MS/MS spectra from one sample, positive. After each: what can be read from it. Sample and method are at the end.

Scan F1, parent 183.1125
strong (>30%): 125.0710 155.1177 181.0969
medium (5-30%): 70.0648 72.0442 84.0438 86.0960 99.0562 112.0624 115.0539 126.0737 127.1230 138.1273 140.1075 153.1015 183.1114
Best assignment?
Likely formula C9H14N2O2 ([M+H]+, ion C9H15N2O2+). Estimated probability 0.90. RT = 1.4 min.
Fragment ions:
  183.1114 precursor
  155.1177 C8H15N2O+ (CO lost)
  153.1015 C8H13N2O+ (CH2O lost)
  140.1075 C8H14NO+ (HNCO lost)
  127.1230 C7H15N2+ (C2O2 lost)
  125.0710 C6H9N2O+ (C3H6O lost)
  99.0562 C4H7N2O+ (C5H8O lost)
  86.0960 C5H12N+ (C4H3NO2 lost)
  84.0438 C4H6NO+ (C5H9NO lost)
  72.0442 C3H6NO+
  70.0648 C4H8N+

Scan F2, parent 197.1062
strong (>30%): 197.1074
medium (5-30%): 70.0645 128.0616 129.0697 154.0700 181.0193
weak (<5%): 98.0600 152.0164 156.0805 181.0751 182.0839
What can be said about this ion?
Likely formula C13H12N2 ([M+H]+, ion C13H13N2+). RT = 5.2 min

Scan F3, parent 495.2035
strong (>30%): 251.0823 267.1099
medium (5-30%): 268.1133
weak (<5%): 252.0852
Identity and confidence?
Tentative composition C20H32N4NaO9+. This ion alone may not settle the call. Estimated probability 0.51. RT = 3.0 min

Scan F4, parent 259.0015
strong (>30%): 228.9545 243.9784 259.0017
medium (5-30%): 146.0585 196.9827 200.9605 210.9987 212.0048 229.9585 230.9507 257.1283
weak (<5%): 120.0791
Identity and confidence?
Formula candidates: C8H7N2O6S+ (score 0.48, explains 68%). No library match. RT = 5.4 min

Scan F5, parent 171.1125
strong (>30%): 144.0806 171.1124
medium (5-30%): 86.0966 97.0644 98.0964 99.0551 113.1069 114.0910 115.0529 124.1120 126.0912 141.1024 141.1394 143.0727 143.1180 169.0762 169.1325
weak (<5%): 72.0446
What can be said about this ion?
Likely formula C8H14N2O2 ([M+H]+, ion C8H15N2O2+). Estimated probability 0.94. RT = 1.1 min.
Fragment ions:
  171.1124 precursor
  143.1180 C7H15N2O+ (CO lost)
  141.1024 C7H13N2O+ (CH2O lost)
  126.0912 C7H12NO+ (CH3NO lost)
  114.0910 C6H12NO+ (C2H3NO lost)
  113.1069 C6H13N2+ (C2H2O2 lost)
  99.0551 C4H7N2O+ (C4H8O lost)
  98.0964 C6H12N+ (C2H3NO2 lost)
  97.0644 C6H9O+ (C2H6N2O lost)
  86.0966 C5H12N+ (C3H3NO2 lost)
  72.0446 C3H6NO+ (C5H9NO lost)
Possible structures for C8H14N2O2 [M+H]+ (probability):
  3-(2-methylpropyl)piperazine-2,5-dione, CC(C)CC1NC(=O)CNC1=O 0.30
  CCC(C)C1NC(=O)CNC1=O 0.09
  5,5-diethyl-1,3-diazinane-4,6-dione, CCC1(CC)C(=O)NCNC1=O 0.07
  2-methyl-5-propan-2-yl-2,5-dihydropyrazine-3,6-diol, CC1N=C(O)C(C(C)C)N=C1O 0.04
  1-methyl-6-propan-2-ylpiperazine-2,5-dione, CC(C)C1C(=O)NCC(=O)N1C 0.03
  other 0.47

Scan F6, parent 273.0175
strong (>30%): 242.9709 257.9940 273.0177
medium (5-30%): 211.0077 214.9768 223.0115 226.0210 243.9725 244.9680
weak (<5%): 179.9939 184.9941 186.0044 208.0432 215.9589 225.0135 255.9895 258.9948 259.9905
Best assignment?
Formula candidates: C11H11Cl2N2O2+ (score 0.45, explains 40%); C9H9N2O6S+ (score 0.10, explains 64%). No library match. RT = 4.5 min

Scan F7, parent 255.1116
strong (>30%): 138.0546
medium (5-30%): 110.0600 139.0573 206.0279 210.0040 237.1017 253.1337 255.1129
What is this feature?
Likely formula C15H14N2O2 ([M+H]+, ion C15H15N2O2+). Class: Indoles and derivatives. This scan alone may not settle the call. Estimated probability 0.89. RT = 5.1 min.
Fragment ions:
  255.1129 precursor
  237.1017 C15H13N2O+ (H2O lost)
  138.0546 C7H8NO2+
  110.0600 C6H8NO+
Possible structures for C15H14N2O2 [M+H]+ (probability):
  O=C1NCCC=C1CC(=O)c1c[nH]c2ccccc12 0.07
  Cn1cc(O)c(=O)cc1Cn1cc2ccccc2c1 (in silico) 0.03
  other 0.90

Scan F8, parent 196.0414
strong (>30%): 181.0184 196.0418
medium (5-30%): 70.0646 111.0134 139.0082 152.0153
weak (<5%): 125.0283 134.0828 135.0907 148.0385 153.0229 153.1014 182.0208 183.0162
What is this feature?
Tentative composition C9H10NO2S+. Estimated probability 0.71. RT = 5.7 min.
Fragment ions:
  196.0418 precursor
  181.0184 C8H7NO2S+•
  152.0153 C7H6NOS+ (C2H4O lost)
  148.0385 C8H6NO2+ (CH4S lost)
  111.0134 C5H5NS+•

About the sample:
Organism: Burkholderia
MS platform: impact
Sample metadata: medium: LB
Title: Burkholderia trimethoprim LB
